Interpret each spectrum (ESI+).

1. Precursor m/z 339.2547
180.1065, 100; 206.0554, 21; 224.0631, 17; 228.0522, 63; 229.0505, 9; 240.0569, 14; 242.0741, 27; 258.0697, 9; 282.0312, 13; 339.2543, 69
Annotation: Ion formula C18H36NaO4+; adduct and structure open. Another ion of the same compound would help confirm this. Much of the strong signal is not assigned to this ion. Retention 337 s.

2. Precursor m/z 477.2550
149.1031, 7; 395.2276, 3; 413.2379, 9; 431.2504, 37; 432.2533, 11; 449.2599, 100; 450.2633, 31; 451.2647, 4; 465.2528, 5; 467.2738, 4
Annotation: Losses from the precursor: CO to 449.2599, CH2O2 to 431.2504. Retention 336 s.

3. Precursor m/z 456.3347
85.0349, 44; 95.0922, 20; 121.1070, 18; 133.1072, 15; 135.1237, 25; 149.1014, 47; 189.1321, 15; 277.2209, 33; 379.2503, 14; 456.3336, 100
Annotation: Tentative composition C25H46NO6+. Much of the strong signal is not assigned to this ion. Retention 340 s.

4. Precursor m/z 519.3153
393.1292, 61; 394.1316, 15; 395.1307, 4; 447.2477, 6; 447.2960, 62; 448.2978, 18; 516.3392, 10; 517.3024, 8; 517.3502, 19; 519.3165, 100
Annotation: Tentative composition C24H48NaO10+. This scan alone may not settle the call. Retention 325 s.

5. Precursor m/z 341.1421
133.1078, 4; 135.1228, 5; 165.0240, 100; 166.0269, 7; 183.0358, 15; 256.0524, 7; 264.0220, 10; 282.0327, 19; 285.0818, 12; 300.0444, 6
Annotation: Ion formula C20H21O5+; adduct and structure open. Much of the strong signal is not assigned to this ion. Retention 345 s.

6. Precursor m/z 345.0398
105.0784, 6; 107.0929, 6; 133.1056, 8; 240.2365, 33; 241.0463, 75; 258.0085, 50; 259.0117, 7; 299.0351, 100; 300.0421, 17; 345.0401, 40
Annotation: Likely formula C16H12N2O3S2 ([M+H]+, ion C16H13N2O3S2+). Retention 324 s.

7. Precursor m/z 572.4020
103.0816, 12; 117.0965, 6; 131.0762, 80; 132.0786, 8; 142.9438, 5; 175.1379, 5; 189.1179, 8; 247.1573, 4 [C12H23O5+]; 471.2824, 6 [C21H43O11+]; 505.3372, 100 [C26H49O9+ loss of CH9NO2]
Annotation: Likely formula C27H54O11 ([M+NH4]+, ion C27H58NO11+). This scan alone may not settle the call. Retention 330 s.
Candidates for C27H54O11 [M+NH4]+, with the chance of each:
  0.19 CC(O)COC(C)COC(C)COC(C)COC(C)COC(C)COC(C)COC(C)COC(C)C(=O)O (in silico)
  0.06 CC(O)COC(C)COC(C)COC(C)C(=O)OC(C)COC(C)COC(C)COC(C)COC(C)CO
  0.03 CC(O)COC(C)COC(C)COC(C)COC(C)COC(C)COC(C)COC(C)COCCC(=O)O
  0.72 not listed

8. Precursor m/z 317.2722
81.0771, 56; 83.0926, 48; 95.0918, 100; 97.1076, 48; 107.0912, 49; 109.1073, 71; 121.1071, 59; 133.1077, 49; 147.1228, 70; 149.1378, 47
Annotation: Likely formula C18H36O4 ([M+H]+, ion C18H37O4+). Much of the strong signal is not assigned to this ion. Retention 338 s.

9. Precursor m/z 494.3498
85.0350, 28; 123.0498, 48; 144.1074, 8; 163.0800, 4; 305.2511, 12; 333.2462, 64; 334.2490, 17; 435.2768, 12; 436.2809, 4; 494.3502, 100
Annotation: Tentative composition C28H48NO6+. This scan alone may not settle the call. Retention 343 s.

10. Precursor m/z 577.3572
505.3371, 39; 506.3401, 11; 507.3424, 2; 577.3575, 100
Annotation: Likely formula C27H54O11 ([M+Na]+, ion C27H54NaO11+). Another ion of the same compound would help confirm this. Retention 332 s.

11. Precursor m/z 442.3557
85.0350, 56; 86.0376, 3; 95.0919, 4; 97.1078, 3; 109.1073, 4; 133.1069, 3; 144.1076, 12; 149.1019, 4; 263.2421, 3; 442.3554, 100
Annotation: Tentative composition C25H48NO5+. This scan alone may not settle the call. Retention 344 s.

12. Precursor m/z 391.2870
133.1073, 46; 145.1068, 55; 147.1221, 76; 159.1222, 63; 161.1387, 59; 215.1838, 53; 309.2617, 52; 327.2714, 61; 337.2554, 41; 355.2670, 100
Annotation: Likely formula C24H38O4 ([M+H]+, ion C24H39O4+). Much of the strong signal is not assigned to this ion. Retention 340 s.

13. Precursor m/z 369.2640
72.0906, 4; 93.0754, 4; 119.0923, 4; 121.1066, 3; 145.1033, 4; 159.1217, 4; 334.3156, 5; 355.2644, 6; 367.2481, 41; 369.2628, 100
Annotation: Tentative composition C21H37O5+. This scan alone may not settle the call. Retention 336 s.

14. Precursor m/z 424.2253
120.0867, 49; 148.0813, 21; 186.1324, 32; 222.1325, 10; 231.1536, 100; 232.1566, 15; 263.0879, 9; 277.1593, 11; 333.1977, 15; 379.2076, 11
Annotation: Ion formula C24H30N3O4+; adduct and structure open. This scan alone may not settle the call. Much of the strong signal is not assigned to this ion. Retention 341 s.

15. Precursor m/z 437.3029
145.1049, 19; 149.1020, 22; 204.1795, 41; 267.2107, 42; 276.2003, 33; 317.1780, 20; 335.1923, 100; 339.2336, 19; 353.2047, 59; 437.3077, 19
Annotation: Tentative composition C27H42NaO3+. Another ion of the same compound would help confirm this. Much of the strong signal is not assigned to this ion. Retention 328 s.

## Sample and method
Organism or sample type: Mus musculus
Acquired on: impact
Time: day 24 post-infection
Infection phase: post
Treatment: uninfected control
Extract: 50% methanol
Latitude and longitude as deposited: 32.84 N, 117.26 W
Health: healthy
Method: LC-MS C18 positive ESI, maXis Impact
Material: feces
